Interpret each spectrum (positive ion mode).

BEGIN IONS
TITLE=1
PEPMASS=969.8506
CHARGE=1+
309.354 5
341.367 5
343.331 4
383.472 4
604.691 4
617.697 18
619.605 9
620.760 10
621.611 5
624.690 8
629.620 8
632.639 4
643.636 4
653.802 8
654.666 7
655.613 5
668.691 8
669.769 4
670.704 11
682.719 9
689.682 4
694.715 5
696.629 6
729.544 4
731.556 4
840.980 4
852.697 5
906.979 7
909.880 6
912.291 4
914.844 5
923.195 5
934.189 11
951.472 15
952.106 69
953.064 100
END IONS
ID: Best ion formula, uncertain: C61H113N2O6+. Another ion of the same compound would help confirm this. Some main peaks are unassigned, so the spectrum may be mixed. Observed at 71.0 min.

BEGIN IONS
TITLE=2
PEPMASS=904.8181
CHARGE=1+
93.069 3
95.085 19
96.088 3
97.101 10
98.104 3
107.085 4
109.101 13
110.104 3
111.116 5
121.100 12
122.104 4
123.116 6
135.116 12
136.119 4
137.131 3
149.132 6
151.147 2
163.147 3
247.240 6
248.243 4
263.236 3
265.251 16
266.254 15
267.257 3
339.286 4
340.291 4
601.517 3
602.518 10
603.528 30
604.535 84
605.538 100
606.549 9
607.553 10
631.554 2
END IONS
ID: Composition C57H108NO6+; not identified further. What was isolated is the M+2 isotope of that ion. Observed at 70.8 min.

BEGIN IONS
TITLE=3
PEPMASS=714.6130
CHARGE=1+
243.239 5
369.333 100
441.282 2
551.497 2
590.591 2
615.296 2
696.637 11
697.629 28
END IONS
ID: Best ion formula, uncertain: C49H80NO2+. This scan alone may not settle the call. Some main peaks are unassigned, so the spectrum may be mixed. Observed at 70.9 min.

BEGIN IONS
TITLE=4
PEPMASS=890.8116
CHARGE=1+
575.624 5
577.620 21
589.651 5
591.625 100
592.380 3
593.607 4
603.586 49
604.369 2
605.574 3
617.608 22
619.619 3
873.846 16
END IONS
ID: Composition C56H108NO6+; not identified further. This scan alone may not settle the call. Observed at 71.0 min.

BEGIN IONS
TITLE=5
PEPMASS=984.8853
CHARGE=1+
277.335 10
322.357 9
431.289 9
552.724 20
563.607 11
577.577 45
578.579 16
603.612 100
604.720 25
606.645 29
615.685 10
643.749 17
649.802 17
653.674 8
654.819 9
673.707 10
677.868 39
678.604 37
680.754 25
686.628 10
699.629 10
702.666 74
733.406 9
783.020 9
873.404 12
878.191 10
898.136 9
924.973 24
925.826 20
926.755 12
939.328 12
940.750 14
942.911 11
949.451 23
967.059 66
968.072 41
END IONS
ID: Best ion formula, uncertain: C63H118NO6+. This scan alone may not settle the call. Observed at 70.7 min.

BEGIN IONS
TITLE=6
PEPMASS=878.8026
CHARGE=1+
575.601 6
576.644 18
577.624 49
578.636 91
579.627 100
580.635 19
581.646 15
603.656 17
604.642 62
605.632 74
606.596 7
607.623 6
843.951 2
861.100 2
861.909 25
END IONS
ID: Best ion formula, uncertain: C55H106NO6+. What was isolated is the M+2 isotope of that ion. (p = 0.81). Observed at 70.9 min.

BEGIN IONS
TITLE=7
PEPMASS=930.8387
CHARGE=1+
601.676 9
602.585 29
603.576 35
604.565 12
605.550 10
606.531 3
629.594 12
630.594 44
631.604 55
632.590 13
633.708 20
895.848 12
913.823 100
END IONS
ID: Best ion formula, uncertain: C59H112NO6+. This scan alone may not settle the call. Observed at 70.8 min.

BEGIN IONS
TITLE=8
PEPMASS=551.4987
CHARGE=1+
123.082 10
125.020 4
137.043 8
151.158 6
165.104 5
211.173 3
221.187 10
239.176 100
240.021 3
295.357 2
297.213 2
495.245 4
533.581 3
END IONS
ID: Composition C35H67O4+; not identified further. This scan alone may not settle the call. Observed at 70.8 min.

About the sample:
Species: Mus musculus
MS platform: LTQ Orbitrap Velos Pro
Sample metadata: time: 7 days; material: lung; method: lipidomics LC-MS/MS positive mode, LTQ Orbitrap Velos Pro
Project: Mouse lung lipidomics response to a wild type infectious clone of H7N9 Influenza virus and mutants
Tags: omics, lipidomics, H7N9
Repository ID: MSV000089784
